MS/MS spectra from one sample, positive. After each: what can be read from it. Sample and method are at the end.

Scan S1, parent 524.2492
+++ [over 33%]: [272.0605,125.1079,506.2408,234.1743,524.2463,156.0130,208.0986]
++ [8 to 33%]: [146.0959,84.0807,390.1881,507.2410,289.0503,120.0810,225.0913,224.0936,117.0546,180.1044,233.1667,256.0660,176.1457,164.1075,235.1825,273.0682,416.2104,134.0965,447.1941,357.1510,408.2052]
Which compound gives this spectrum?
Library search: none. No formula scored well. By mass alone: 146.0959 C10H12N+, 125.1079 C7H13N2+, 84.0807 C5H10N+. Possible markers: 84.0807 (lysine or pipecolate immonium). It comes off at 3.3 min.

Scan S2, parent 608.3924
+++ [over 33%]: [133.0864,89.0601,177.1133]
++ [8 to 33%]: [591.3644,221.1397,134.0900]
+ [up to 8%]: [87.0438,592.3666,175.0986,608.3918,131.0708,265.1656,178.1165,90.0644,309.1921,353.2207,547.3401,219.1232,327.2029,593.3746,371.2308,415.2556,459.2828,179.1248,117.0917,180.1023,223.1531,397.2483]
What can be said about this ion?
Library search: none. No formula scored well. Neutral losses: NH3 to 591.3644. By mass alone: 89.0601 C4H9O2+, 87.0438 C4H7O2+. Possible markers: 89.0601 (polyethylene glycol unit). It comes off at 3.4 min.

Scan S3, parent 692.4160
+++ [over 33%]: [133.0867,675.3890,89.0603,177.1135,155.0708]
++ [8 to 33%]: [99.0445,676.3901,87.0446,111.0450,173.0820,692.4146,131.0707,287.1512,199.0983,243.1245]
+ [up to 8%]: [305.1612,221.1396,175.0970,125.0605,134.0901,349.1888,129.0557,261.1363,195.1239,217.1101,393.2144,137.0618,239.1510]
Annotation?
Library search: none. Candidate ion formulas, none certain: C34H62NO13+, score 0.15. Neutral losses: NH3 to 675.3890. By mass alone: 125.0605 C7H9O2+, 111.0450 C6H7O2+, 89.0603 C4H9O2+, 87.0446 C4H7O2+. Possible markers: 89.0603 (polyethylene glycol unit). It comes off at 3.4 min.

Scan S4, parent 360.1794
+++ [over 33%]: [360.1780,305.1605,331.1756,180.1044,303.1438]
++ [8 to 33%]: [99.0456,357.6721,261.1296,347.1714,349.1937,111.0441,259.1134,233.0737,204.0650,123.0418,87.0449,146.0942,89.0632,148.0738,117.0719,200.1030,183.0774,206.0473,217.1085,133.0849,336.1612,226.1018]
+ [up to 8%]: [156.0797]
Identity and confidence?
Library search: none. No formula scored well. By mass alone: 87.0449 C4H7O2+. It comes off at 3.4 min.

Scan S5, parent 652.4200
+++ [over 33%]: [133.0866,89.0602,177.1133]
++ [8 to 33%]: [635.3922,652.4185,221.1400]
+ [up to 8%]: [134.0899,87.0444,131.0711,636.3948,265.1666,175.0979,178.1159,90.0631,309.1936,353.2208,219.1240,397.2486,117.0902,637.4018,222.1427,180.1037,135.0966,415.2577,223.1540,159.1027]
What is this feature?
Best ion formula, uncertain: C32H62NO12+. This spectrum alone may not be enough to confirm it. Estimated probability 0.68. It comes off at 3.4 min.
Assigned peaks: 87.0444 C4H7O2+ | 89.0602 C4H9O2+ | 133.0866 C6H13O3+ | 635.3922 C32H59O12+ (NH3 lost) | 652.4185 C32H62NO12+ precursor

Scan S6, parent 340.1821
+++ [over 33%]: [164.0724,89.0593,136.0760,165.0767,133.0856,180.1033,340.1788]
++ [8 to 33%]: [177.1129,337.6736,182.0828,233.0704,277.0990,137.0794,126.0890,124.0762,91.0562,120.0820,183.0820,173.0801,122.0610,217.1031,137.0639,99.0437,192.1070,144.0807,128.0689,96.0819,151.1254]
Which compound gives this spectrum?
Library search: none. No formula scored well. By mass alone: 124.0762 C7H10NO+, 89.0593 C4H9O2+. Possible markers: 89.0593 (polyethylene glycol unit). It comes off at 3.4 min.

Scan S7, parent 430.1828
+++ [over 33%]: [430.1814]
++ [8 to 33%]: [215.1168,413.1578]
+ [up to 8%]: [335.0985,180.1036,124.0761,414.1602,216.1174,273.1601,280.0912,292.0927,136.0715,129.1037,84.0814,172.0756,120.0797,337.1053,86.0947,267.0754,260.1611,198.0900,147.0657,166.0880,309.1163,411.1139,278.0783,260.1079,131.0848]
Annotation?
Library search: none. Candidate ion formulas, none certain: C19H32N3O4S2+, score 0.25. Neutral losses: NH3 to 413.1578. By mass alone: 86.0947 C5H12N+, 84.0814 C5H10N+. It comes off at 3.5 min.

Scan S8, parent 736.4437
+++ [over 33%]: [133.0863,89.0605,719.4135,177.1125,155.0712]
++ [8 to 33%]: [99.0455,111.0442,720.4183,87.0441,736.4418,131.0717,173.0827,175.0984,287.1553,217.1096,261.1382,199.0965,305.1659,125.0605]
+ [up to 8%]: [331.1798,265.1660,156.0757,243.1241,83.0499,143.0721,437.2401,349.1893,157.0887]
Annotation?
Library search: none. No formula scored well. Neutral losses: NH3 to 719.4135. By mass alone: 125.0605 C7H9O2+, 89.0605 C4H9O2+, 87.0441 C4H7O2+, 83.0499 C5H7O+. Possible markers: 89.0605 (polyethylene glycol unit). It comes off at 3.5 min.

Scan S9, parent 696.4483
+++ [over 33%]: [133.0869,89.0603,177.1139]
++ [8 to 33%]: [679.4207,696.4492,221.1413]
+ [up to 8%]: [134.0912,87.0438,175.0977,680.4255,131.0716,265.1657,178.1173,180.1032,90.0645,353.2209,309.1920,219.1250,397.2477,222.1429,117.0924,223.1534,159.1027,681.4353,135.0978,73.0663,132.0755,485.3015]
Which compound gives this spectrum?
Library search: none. No formula scored well. Neutral losses: NH3 to 679.4207. By mass alone: 89.0603 C4H9O2+, 87.0438 C4H7O2+. Possible markers: 89.0603 (polyethylene glycol unit). It comes off at 3.5 min.

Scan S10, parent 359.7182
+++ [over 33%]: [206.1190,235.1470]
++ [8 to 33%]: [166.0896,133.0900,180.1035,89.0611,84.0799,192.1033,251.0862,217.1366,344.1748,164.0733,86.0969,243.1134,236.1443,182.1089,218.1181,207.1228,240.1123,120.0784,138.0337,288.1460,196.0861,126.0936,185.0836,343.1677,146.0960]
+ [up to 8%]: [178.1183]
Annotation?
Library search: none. No formula scored well. By mass alone: 146.0960 C10H12N+, 86.0969 C5H12N+, 84.0799 C5H10N+. It comes off at 3.5 min.

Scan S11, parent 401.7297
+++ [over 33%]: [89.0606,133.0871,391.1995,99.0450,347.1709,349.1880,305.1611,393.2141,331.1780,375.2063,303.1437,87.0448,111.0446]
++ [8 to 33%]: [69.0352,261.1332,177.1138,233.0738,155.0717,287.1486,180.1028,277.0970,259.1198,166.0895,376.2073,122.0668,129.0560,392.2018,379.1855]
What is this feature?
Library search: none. No formula scored well. By mass alone: 111.0446 C6H7O2+, 99.0450 C5H7O2+, 89.0606 C4H9O2+, 87.0448 C4H7O2+. Possible markers: 89.0606 (polyethylene glycol unit). It comes off at 3.6 min.

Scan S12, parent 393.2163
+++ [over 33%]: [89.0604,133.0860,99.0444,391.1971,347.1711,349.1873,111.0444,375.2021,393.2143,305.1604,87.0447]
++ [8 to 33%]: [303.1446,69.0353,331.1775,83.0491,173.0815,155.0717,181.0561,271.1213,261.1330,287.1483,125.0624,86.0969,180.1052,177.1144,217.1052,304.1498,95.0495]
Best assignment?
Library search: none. No formula scored well. Neutral losses: H2O to 375.2021, C2H6O to 347.1711. By mass alone: 89.0604 C4H9O2+, 87.0447 C4H7O2+, 86.0969 C5H12N+. Possible markers: 89.0604 (polyethylene glycol unit). It comes off at 3.6 min.

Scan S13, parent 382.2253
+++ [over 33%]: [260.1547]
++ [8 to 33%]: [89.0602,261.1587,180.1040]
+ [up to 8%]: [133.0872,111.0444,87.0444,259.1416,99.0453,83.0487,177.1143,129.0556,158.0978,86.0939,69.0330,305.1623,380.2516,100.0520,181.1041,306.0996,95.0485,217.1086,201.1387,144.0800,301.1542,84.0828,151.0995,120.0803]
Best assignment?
Best ion formula, uncertain: C20H32NO6+. This scan alone may not settle the call. Some main peaks are unassigned, so the spectrum may be mixed. It comes off at 3.6 min.

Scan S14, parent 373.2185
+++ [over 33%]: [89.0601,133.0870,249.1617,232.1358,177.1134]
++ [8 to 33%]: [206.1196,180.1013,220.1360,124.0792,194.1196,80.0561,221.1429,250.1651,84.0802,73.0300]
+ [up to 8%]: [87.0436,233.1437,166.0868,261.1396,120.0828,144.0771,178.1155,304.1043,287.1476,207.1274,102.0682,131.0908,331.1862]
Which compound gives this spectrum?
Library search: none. No formula scored well. By mass alone: 89.0601 C4H9O2+, 87.0436 C4H7O2+, 84.0802 C5H10N+. Possible markers: 89.0601 (polyethylene glycol unit). It comes off at 3.6 min.

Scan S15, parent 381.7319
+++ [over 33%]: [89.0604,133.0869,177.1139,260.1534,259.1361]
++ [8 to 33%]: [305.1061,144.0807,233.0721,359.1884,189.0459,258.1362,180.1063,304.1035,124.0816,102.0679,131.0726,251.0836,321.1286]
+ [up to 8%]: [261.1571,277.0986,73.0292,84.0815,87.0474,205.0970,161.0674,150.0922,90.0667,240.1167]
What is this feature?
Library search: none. No formula scored well. By mass alone: 89.0604 C4H9O2+, 84.0815 C5H10N+, 73.0292 C3H5O2+. Possible markers: 89.0604 (polyethylene glycol unit). It comes off at 3.6 min.

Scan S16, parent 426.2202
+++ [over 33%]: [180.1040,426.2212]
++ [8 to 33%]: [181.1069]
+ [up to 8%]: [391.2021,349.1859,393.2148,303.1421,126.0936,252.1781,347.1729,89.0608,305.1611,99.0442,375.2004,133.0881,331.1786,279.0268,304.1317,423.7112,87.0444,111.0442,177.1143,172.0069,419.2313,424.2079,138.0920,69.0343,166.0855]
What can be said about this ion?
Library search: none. Candidate ion formulas, none certain: C24H32N3O2S+, score 0.28. By mass alone: 89.0608 C4H9O2+. It comes off at 3.6 min.

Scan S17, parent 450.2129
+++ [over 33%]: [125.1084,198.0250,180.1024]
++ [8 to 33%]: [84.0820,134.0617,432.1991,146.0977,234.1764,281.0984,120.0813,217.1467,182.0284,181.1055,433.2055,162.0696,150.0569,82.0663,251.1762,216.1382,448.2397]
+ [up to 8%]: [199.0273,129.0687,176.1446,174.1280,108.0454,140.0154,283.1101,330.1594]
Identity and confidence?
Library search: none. No formula scored well. Neutral losses: H2O to 432.1991. By mass alone: 82.0663 C5H8N+. It comes off at 3.6 min.

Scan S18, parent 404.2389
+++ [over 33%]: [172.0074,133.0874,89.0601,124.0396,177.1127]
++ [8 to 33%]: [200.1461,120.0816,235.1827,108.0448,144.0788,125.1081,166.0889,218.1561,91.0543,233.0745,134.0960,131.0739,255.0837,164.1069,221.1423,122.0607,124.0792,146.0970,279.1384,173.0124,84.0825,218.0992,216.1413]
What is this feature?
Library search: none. No formula scored well. By mass alone: 134.0960 C9H12N+, 125.1081 C7H13N2+, 91.0543 C7H7+, 89.0601 C4H9O2+. Possible markers: 89.0601 (polyethylene glycol unit). It comes off at 3.6 min.

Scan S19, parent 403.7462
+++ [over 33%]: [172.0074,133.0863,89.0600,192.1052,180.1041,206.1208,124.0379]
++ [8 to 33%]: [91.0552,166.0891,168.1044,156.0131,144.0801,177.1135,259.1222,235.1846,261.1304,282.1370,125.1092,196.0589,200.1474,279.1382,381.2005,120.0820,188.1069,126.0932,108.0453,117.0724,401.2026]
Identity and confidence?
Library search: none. No formula scored well. By mass alone: 144.0801 C10H10N+, 89.0600 C4H9O2+. Possible markers: 89.0600 (polyethylene glycol unit). It comes off at 3.7 min.

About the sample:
Species: Homo sapiens
MS platform: maXis
Preparation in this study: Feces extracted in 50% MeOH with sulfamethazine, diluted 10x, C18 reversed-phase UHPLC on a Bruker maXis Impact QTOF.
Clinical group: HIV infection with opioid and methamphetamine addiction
Extract: 50% methanol
Material: feces
Treatment: no buffer
Method: C18 RP-UHPLC, Bruker maXis Impact
Dataset: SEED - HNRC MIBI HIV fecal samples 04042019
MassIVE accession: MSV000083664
